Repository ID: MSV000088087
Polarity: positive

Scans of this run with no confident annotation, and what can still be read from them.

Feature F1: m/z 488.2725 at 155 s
+++ (above 30% of base peak): m/z 86.0966 [C5H12N+] / 244.0929 [C9H14N3O5+]
++ (10-30%): m/z 70.0655 [C4H8N+] / 72.0811 [C4H10N+] / 120.0809 [C8H10N+] / 136.0761 [C8H10NO+] / 173.0560 [C6H9N2O4+] / 216.0981 [C8H14N3O4+] / 229.1549 [C11H21N2O3+] / 245.1862 [C12H25N2O3+]
+ (below 10%): m/z 84.0445 [C4H6NO+] / 84.0809 [C5H10N+] / 110.0715 [C5H8N3+] / 129.1025 [C6H13N2O+] / 132.1023 [C6H14NO2+] / 187.1446 [C9H19N2O2+] / 199.0717 [C8H11N2O4+] / 226.0824 [C9H12N3O4+]
Call: Ion formula probably C21H38N5O8+. (p = 0.61)

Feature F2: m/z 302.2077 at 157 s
+++ (above 30% of base peak): m/z 86.0966 [C5H12N+] / 143.1182 [C7H15N2O+]
++ (10-30%): m/z 132.1023 [C6H14NO2+] / 171.1130 [C8H15N2O2+]
+ (below 10%): m/z 87.0999 / 144.1215 / 163.0390 / 180.1022
Call: [M+H]+ of C14H27N3O4; a weak lead is Gly-Leu-Ile, CCC(C)C(NC(=O)C(CC(C)C)NC(=O)CN)C(=O)O or something close to it. (p = 0.50).
Chance of each structure for C14H27N3O4 [M+H]+: Gly-Ile-Ile, CCC(C)C(NC(=O)C(NC(=O)CN)C(C)CC)C(=O)O 17%; Gly-Leu-Ile, CCC(C)C(NC(=O)C(CC(C)C)NC(=O)CN)C(=O)O 5%; Gly-Ile-Leu, CCC(C)C(NC(=O)CN)C(=O)NC(CC(C)C)C(=O)O 4%; something else 74%

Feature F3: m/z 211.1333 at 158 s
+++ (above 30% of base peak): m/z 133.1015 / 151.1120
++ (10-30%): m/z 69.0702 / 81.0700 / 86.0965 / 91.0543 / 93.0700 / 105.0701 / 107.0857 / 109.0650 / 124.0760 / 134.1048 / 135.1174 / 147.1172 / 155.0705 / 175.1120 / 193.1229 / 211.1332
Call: Neutral losses: H2O to 193.1229, C4H8 to 155.0705, C2H4O2 to 151.1120, CH2O2 + H2O to 147.1172. Fragments with one fitting formula: 155.0705 C8H11O3+, 151.1120 C10H15O+, 147.1172 C11H15+, 135.1174 C10H15+, 133.1015 C10H13+, 109.0650 C7H9O+, 107.0857 C8H11+, 105.0701 C8H9+, 93.0700 C7H9+, 91.0543 C7H7+, 86.0965 C5H12N+, 81.0700 C6H9+, 69.0702 C5H9+.

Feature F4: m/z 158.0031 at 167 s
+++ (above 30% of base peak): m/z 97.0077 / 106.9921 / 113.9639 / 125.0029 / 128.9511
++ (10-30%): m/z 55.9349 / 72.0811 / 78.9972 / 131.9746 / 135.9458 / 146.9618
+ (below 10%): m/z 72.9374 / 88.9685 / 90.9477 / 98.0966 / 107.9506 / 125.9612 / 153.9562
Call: Reads as inorganic or metal-containing ion. A better scan would help confirm this. (p = 0.78)

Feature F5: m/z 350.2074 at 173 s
+++ (above 30% of base peak): m/z 86.0966 [C5H12N+] / 120.0811 [C8H10N+] / 157.1338 [C8H17N2O+]
++ (10-30%): m/z 70.0655 [C4H8N+] / 84.0810 [C5H10N+] / 164.0707 [C9H10NO2+] / 185.1288 [C9H17N2O2+] / 188.0712 [C11H10NO2+] / 191.1183 [C11H15N2O+] / 205.0978 [C11H13N2O2+] / 219.1132 [C12H15N2O2+]
+ (below 10%): m/z 72.0812 [C4H10N+] / 132.1022 [C6H14NO2+] / 138.0921 [C8H12NO+] / 166.0865 [C9H12NO2+] / 182.0820 [C9H12NO3+] / 241.0860 / 317.1029
Call: [M+H]+ of C18H27N3O4; a weak lead is Ala-Leu-Phe, CC(C)CC(NC(=O)C(C)N)C(=O)NC(Cc1ccccc1)C(=O)O or something close to it. Likely class: Polypeptides. (p = 0.52).
Chance of each structure for C18H27N3O4 [M+H]+: Ala-Leu-Phe, CC(C)CC(NC(=O)C(C)N)C(=O)NC(Cc1ccccc1)C(=O)O 40%; Ala-Ile-Phe, CCC(C)C(NC(=O)C(C)N)C(=O)NC(Cc1ccccc1)C(=O)O 4%; Ala-Phe-Leu, CC(C)CC(NC(=O)C(Cc1ccccc1)NC(=O)C(C)N)C(=O)O 3%; something else 53%

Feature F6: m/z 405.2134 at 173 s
+++ (above 30% of base peak): m/z 86.0966 [C5H12N+] / 115.0505 [C4H7N2O2+] / 120.0811 [C8H10N+] / 132.0812 [C9H10N+] / 159.0918 [C10H11N2+] / 173.1287 [C8H17N2O2+] / 187.0870 [C11H11N2O+] / 188.0710 [C11H10NO2+] / 246.1238 [C13H16N3O2+] / 274.1189 [C14H16N3O3+]
++ (10-30%): m/z 70.0655 [C4H8N+] / 72.0810 [C4H10N+] / 84.0809 [C5H10N+] / 110.0715 [C5H8N3+] / 128.1074 [C7H14NO+] / 205.0976 [C11H13N2O2+] / 247.1278 / 347.0812
Call: C20H29N4O5+; most likely C20H28N4O5 as [M+H]+. No structure assigned. Likely class: Carboxylic acids and derivatives. (p = 0.98).
Chance of each structure for C20H28N4O5 [M+H]+: CCC(C)C(NC(=O)C(Cc1c[nH]c2ccccc12)NC(=O)C(N)CO)C(=O)O 22%; CC(C)CC(NC(=O)C(Cc1c[nH]c2ccccc12)NC(=O)C(N)CO)C(=O)O 9%; something else 69%

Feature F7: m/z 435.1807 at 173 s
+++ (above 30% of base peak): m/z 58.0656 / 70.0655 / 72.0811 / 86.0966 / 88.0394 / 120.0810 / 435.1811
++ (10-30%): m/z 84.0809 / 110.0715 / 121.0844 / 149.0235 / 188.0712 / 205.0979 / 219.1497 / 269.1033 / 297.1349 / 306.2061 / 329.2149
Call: Fragments with one fitting formula: 120.0810 C8H10N+, 110.0715 C5H8N3+, 88.0394 C3H6NO2+, 86.0966 C5H12N+, 84.0809 C5H10N+, 72.0811 C4H10N+, 70.0655 C4H8N+, 58.0656 C3H8N+. Tentative formulas, best first: C19H27N6O4S+ 0.11.

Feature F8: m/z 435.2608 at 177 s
+++ (above 30% of base peak): m/z 84.0809 [C5H10N+] / 86.0965 [C5H12N+] / 120.0810 [C8H10N+] / 130.0866 [C6H12NO2+] / 177.0549 [C10H9O3+] / 308.2220 [C18H30NO3+]
++ (10-30%): m/z 70.0655 [C4H8N+] / 72.0811 [C4H10N+] / 88.0394 [C3H6NO2+] / 177.1023 [C10H13N2O+] / 205.0976 [C11H13N2O2+]
+ (below 10%): m/z 87.0999 / 121.0844 / 129.1026 [C6H13N2O+] / 143.1182 [C7H15N2O+] / 231.1703 [C11H23N2O3+] / 279.1705 [C15H23N2O3+] / 290.2116 [C18H28NO2+]
Call: Ion formula probably C22H35N4O5+. Another ion of the same compound would help confirm this. (p = 0.69)

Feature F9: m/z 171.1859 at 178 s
+++ (above 30% of base peak): m/z 100.1121 [C6H14N+ (loss of C4H9N)] / 142.1468
++ (10-30%): m/z 72.0811 [C4H10N+ (loss of C6H13N)] / 86.0965 [C5H12N+ (loss of C5H11N)] / 89.0710 / 111.0806 / 113.1075 [C6H13N2+ (loss of C4H10)] / 148.9771 / 150.0143 / 171.1858 [C10H23N2+ precursor]
+ (below 10%): m/z 72.0447 / 88.9527 / 101.1155 / 109.1013 / 125.0964 / 128.1436 [C8H18N+ (loss of C2H5N)] / 130.9668 / 143.1500
Call: C10H23N2+; most likely C10H22N2 as [M+H]+. No structure assigned. (p = 0.87).
Chance of each structure for C10H22N2 [M+H]+: N,N,N',N'-tetraethylethene-1,2-diamine, CCN(C=CN(CC)CC)CC 15%; something else 85%

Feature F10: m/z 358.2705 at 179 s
+++ (above 30% of base peak): m/z 86.0966 [C5H12N+] / 199.1810 [C11H23N2O+]
++ (10-30%): m/z 227.1756 [C12H23N2O2+]
+ (below 10%): m/z 87.1000 / 132.1022 / 199.1447 [C10H19N2O2+] / 200.1844 / 228.1789 / 245.1862 [C12H25N2O3+]
Call: C18H36N3O4+; most likely C18H35N3O4 as [M+H]+. No structure assigned. (p = 0.99).
Chance of each structure for C18H35N3O4 [M+H]+: Leu-leu-leu, CC(C)CC(N)C(=O)NC(CC(C)C)C(=O)NC(CC(C)C)C(=O)O 15%; Ile-Ile-Ile, CCC(C)C(N)C(=O)NC(C(=O)NC(C(=O)O)C(C)CC)C(C)CC 4%; something else 81%

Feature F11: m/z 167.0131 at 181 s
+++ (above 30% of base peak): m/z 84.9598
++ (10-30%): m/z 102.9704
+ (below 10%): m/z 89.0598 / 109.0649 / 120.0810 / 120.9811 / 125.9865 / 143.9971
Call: Reads as inorganic or metal-containing ion. (p = 0.80)

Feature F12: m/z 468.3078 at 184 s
+++ (above 30% of base peak): m/z 110.0715 [C5H8N3+] / 156.0769 [C6H10N3O2+]
++ (10-30%): m/z 468.3076 [C24H42N3O6+ precursor]
+ (below 10%): m/z 70.0654 [C4H8N+] / 72.0811 / 84.0810 [C5H10N+] / 86.0966 [C5H12N+] / 89.0598 / 95.0605 / 97.1015 / 111.0748 / 113.0711 / 120.0811 [C8H10N+] / 133.0861 / 157.0799 / 206.1180 [C12H16NO2+] / 304.2023 / 322.2137
Call: C24H42N3O6+; most likely C24H41N3O6 as [M+H]+. No structure assigned. A better scan would help confirm this. (p = 0.78)

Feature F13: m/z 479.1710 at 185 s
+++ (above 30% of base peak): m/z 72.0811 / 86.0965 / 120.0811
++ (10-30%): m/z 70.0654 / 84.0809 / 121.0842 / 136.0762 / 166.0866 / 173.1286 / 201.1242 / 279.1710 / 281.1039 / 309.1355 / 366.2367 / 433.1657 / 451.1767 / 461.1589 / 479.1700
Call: Neutral losses: CO to 451.1767, CH2O2 to 433.1657. Fragments with one fitting formula: 173.1286 C8H17N2O2+, 166.0866 C9H12NO2+, 136.0762 C8H10NO+, 120.0811 C8H10N+, 86.0965 C5H12N+, 84.0809 C5H10N+, 72.0811 C4H10N+, 70.0654 C4H8N+. Tentative formulas, best first: C28H23N4O4+ 0.30; C20H27N6O6S+ 0.17.

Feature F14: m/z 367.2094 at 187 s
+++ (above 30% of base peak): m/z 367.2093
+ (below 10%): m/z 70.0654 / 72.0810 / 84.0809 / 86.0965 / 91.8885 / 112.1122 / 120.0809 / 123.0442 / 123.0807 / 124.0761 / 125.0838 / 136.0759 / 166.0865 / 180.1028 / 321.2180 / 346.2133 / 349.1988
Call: Neutral losses: H2O to 349.1988. Fragments with one fitting formula: 136.0759 C8H10NO+, 124.0761 C7H10NO+, 123.0807 C8H11O+, 123.0442 C7H7O2+, 120.0809 C8H10N+, 112.1122 C7H14N+, 86.0965 C5H12N+, 84.0809 C5H10N+, 72.0810 C4H10N+, 70.0654 C4H8N+.

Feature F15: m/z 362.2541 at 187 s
+++ (above 30% of base peak): m/z 81.0701 [C6H9+] / 137.0965 [C9H13O+] / 273.1848 [C18H25O2+ (loss of H11NO4)] / 291.1956 [C18H27O3+ (loss of H9NO3)] / 309.2062 [C18H29O4+ (loss of 2 H2O + NH3)]
++ (10-30%): m/z 67.0546 [C5H7+] / 93.0699 [C7H9+] / 97.0649 [C6H9O+] / 107.0857 [C8H11+] / 109.0650 [C7H9O+] / 119.0857 [C9H11+] / 121.1014 [C9H13+] / 123.0806 [C8H11O+] / 125.0964 [C8H13O+] / 147.1171 [C11H15+] / 173.1176 [C9H17O3+] / 195.1384 [C12H19O2+] / 211.1333
Call: [M+NH4]+ of C18H32O6; a weak lead is delta14-9-PhytoF, CCC(O)C=CC(O)C1CC(O)C(CCCCCCCC(=O)O)O1 or something close to it. (p = 0.59).
Chance of each structure for C18H32O6 [M+NH4]+: delta14-10-PhytoF, CCC(O)C=CC1OC(C(O)CCCCCCCC(=O)O)CC1O 13%; delta14-9-PhytoF, CCC(O)C=CC(O)C1CC(O)C(CCCCCCCC(=O)O)O1 9%; delta10-13-PhytoF, CCC1OC(C(O)C=CC(O)CCCCCCCC(=O)O)CC1O 4%; FA 18:2+4O, CCC(O)C1CC(O)C(C=CC(O)CCCCCCCC(=O)O)O1 4%; something else 70%

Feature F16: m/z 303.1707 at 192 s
+++ (above 30% of base peak): m/z 180.1022 [C10H14NO2+]
++ (10-30%): m/z 124.0760 [C7H10NO+] / 181.1056 / 257.1285 [C15H17N2O2+ (loss of C2H6O)]
+ (below 10%): m/z 107.0492 / 120.0812 / 125.0796 / 136.0397 [C7H6NO2+] / 137.0603 / 138.0919 [C8H12NO+] / 154.0501 / 164.0709 / 229.1337 / 258.1125 [C15H16NO3+ (loss of C2H7N)] / 258.1321 / 285.1238 / 303.1706 [C17H23N2O3+ precursor]
Call: Ion formula probably C17H23N2O3+. (p = 0.53)

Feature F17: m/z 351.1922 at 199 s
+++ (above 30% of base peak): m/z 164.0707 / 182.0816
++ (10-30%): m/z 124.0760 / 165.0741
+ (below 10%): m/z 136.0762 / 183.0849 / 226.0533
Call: Fragments with one fitting formula: 136.0762 C8H10NO+, 124.0760 C7H10NO+. Tentative formulas, best first: C18H27N2O5+ 0.26.

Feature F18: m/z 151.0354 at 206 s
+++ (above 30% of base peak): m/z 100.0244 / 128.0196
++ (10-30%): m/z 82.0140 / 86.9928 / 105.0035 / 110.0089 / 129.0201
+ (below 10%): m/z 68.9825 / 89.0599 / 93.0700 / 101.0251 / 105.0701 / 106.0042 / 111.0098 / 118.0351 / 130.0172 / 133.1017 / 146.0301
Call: Likely magnesium adduct ion: MgC5H7N2O2+. (p = 0.79)

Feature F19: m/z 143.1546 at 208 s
+++ (above 30% of base peak): m/z 84.9598 / 100.1122 [C6H14N+ (loss of C2H5N)] / 114.1154 / 121.9664
++ (10-30%): m/z 72.0811 [C4H10N+ (loss of C4H9N)] / 102.9703 / 120.0238 / 122.0195 / 143.1546 [C8H19N2+ precursor]
+ (below 10%): m/z 62.9294 / 79.0181 / 85.0762 [C4H9N2+ (loss of C4H10)] / 97.0078 / 98.0601 / 98.0965 [C6H12N+ (loss of C2H7N)] / 103.9556 / 113.1075 [C6H13N2+ (loss of C2H6)] / 115.1188
Call: C8H19N2+; most likely C8H18N2 as [M+H]+. No structure assigned. (p = 0.73)

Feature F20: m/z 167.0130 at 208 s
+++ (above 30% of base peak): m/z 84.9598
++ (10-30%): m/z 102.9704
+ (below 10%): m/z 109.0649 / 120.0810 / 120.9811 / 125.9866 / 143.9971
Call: Reads as inorganic or metal-containing ion. (p = 0.80)

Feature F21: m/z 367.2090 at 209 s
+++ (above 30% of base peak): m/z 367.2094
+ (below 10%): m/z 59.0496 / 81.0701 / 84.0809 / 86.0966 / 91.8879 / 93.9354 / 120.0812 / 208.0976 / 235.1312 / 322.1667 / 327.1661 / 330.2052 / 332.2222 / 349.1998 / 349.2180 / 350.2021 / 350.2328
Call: Neutral losses: H2O to 349.1998. Fragments with one fitting formula: 120.0812 C8H10N+, 86.0966 C5H12N+, 84.0809 C5H10N+, 81.0701 C6H9+, 59.0496 C3H7O+.

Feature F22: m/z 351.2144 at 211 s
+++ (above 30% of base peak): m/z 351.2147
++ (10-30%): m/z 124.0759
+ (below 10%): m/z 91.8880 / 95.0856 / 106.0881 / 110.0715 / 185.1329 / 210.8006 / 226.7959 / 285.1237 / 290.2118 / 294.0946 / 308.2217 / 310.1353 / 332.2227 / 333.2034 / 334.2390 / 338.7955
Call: Neutral losses: H2O to 333.2034. Fragments with one fitting formula: 124.0759 C7H10NO+, 110.0715 C5H8N3+, 95.0856 C7H11+.

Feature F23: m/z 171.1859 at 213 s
+++ (above 30% of base peak): m/z 100.1122 [C6H14N+ (loss of C4H9N)] / 142.1468
++ (10-30%): m/z 72.0811 [C4H10N+ (loss of C6H13N)] / 89.0710 / 113.1075 [C6H13N2+ (loss of C4H10)] / 171.1857 [C10H23N2+ precursor]
+ (below 10%): m/z 72.0447 / 86.0966 [C5H12N+ (loss of C5H11N)] / 88.9526 / 101.1155 / 111.0806 / 122.0195 / 125.0965 / 128.1436 [C8H18N+ (loss of C2H5N)] / 130.9667 / 143.1498 / 148.9772 / 150.0142
Call: C10H23N2+; most likely C10H22N2 as [M+H]+. No structure assigned. (p = 0.87).
Chance of each structure for C10H22N2 [M+H]+: N,N,N',N'-tetraethylethene-1,2-diamine, CCN(C=CN(CC)CC)CC 15%; something else 85%

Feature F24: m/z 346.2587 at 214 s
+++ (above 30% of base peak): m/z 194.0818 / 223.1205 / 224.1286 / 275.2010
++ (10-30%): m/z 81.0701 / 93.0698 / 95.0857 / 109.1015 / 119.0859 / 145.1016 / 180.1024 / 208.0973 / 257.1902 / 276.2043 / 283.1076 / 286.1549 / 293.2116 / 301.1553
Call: Ion formula C18H36NO5+; adduct and structure open. A better scan would help confirm this. Much of the strong signal is not assigned to this ion.

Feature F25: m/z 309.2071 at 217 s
+++ (above 30% of base peak): m/z 124.0760 / 210.1128
++ (10-30%): m/z 67.0546 [C5H7+] / 81.0700 [C6H9+] / 93.0700 [C7H9+] / 95.0856 [C7H11+] / 107.0856 [C8H11+] / 121.1014 [C9H13+] / 131.0858 [C10H11+] / 133.1015 [C10H13+] / 145.1014 [C11H13+] / 147.1172 [C11H15+] / 156.0116 / 156.0770 / 192.1024 / 264.1230 / 273.1853 [C18H25O2+ (loss of 2 H2O)] / 291.1958 [C18H27O3+ (loss of H2O)]
Call: Ion formula probably C18H29O4+. (p = 0.70)
